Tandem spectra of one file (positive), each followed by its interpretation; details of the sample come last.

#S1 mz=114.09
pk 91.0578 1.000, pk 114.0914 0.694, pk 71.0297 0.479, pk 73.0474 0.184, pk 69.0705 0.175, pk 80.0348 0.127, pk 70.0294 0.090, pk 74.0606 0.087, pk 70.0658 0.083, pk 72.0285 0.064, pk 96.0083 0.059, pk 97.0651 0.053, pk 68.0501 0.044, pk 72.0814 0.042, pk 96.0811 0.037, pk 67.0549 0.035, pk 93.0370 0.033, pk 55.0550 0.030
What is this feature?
Small ions: 97.0651 C6H9O+, 74.0606 C3H8NO+, 70.0658 C4H8N+, 70.0294 C3H4NO+. RT 11.4 min.

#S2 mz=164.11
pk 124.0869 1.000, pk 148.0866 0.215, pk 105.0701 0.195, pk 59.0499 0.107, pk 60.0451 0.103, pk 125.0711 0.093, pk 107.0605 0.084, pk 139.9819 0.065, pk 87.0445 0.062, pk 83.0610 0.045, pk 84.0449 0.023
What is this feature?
Not annotated. RT 11.3 min.

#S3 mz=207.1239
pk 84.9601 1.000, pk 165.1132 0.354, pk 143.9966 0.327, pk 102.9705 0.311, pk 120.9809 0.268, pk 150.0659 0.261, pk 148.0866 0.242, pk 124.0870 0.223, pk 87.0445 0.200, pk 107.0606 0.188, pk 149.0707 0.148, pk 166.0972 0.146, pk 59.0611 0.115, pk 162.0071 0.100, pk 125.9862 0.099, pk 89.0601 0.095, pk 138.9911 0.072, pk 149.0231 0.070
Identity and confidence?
Small ions: 124.0870 C6H10N3+, 107.0606 C6H7N2+, 89.0601 C4H9O2+, 87.0445 C4H7O2+. RT 11.4 min.

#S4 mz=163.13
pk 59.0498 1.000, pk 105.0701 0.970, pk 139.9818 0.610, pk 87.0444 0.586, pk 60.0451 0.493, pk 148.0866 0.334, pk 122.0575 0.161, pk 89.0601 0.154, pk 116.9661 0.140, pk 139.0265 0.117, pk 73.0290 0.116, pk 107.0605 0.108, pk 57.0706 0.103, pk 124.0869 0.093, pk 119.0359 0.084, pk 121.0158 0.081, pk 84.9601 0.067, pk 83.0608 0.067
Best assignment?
Small ions: 89.0601 C4H9O2+. Possible markers: 89.0601 (polyethylene glycol unit). RT 11.3 min.

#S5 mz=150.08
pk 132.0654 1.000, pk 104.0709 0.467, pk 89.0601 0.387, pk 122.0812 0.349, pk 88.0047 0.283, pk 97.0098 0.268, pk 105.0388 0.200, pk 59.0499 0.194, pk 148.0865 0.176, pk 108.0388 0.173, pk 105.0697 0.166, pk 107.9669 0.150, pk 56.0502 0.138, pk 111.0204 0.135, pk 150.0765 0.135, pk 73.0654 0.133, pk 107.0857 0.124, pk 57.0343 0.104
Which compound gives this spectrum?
Small ions: 105.0697 C8H9+, 73.0654 C4H9O+. RT 11.4 min.

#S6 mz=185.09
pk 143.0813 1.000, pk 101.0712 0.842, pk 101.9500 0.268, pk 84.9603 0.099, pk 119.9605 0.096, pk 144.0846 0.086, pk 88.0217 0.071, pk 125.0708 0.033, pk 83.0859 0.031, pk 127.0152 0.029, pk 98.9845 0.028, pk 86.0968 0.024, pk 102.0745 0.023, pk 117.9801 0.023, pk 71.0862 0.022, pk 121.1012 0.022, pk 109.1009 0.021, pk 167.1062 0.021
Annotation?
Small ions: 101.0712 C4H9N2O+. RT 11.3 min.

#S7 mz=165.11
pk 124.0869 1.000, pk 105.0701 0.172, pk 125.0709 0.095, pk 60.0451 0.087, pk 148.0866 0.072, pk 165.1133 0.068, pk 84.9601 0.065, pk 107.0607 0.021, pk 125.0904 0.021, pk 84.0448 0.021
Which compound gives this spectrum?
No annotation. RT 11.4 min.

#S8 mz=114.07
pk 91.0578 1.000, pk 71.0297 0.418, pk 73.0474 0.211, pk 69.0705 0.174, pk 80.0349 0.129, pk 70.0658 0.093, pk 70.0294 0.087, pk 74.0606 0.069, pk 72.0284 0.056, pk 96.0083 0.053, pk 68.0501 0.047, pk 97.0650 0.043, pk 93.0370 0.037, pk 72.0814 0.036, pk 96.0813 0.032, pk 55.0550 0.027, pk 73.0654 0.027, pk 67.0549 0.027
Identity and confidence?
Small ions: 69.0705 C5H9+. RT 11.3 min.

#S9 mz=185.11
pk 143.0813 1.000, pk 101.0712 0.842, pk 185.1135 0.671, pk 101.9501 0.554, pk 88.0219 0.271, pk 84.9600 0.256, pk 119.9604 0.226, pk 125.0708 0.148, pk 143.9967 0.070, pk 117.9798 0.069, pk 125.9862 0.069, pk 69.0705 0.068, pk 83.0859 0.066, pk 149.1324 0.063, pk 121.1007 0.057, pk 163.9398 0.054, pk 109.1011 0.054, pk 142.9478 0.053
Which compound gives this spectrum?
Small ions: 149.1324 C11H17+, 109.1011 C8H13+, 83.0859 C6H11+, 69.0705 C5H9+. RT 11.2 min.

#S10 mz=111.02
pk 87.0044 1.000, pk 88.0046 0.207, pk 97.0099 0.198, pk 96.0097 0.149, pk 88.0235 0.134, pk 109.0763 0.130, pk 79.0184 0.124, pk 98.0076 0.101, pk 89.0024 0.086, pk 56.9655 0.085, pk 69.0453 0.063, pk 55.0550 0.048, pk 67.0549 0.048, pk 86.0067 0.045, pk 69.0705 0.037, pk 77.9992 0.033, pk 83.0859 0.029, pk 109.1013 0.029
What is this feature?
No annotation. RT 11.3 min.

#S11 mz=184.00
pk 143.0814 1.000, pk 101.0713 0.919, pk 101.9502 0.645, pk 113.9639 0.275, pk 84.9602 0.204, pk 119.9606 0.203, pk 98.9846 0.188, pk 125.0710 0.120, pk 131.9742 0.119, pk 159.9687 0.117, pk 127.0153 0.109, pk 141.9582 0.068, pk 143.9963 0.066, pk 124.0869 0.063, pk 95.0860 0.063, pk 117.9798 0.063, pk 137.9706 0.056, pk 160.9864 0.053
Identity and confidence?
No confident match or formula. RT 11.3 min.

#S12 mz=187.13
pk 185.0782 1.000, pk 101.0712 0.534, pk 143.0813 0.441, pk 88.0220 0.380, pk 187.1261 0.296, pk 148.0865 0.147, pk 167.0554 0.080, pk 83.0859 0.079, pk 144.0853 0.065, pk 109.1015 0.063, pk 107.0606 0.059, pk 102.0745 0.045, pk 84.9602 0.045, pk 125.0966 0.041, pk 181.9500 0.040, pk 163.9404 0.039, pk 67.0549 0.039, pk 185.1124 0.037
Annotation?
No annotation. RT 11.3 min.

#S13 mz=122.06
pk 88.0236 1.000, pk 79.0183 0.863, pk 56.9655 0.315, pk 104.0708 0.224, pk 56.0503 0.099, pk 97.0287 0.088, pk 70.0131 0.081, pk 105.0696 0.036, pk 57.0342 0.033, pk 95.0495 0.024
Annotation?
Small ions: 79.0183 C5H3O+. RT 11.3 min.

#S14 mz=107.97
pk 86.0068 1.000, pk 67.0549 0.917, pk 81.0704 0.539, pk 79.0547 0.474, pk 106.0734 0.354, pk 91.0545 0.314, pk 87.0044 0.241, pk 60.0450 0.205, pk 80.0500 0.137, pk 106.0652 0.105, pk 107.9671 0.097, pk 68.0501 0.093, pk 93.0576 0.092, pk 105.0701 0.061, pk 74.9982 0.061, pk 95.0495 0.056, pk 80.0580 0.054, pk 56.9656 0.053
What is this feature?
No confident match or formula. RT 11.3 min.

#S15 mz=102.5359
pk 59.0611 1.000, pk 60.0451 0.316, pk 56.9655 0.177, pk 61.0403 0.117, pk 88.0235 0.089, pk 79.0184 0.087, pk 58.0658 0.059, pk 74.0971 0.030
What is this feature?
Not annotated. RT 11.4 min.

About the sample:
Source: Nostoc punctiforme
Instrument: Q Exactive
Preparation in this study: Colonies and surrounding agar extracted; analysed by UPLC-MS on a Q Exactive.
Medium: BG11 agar (with nitrogen)
Strain: ATCC 29133 (PCC 73102)
Extract: colony and surrounding agar
Genotype: wild type
Data set: Nostoc punctiforme ATCC 29133
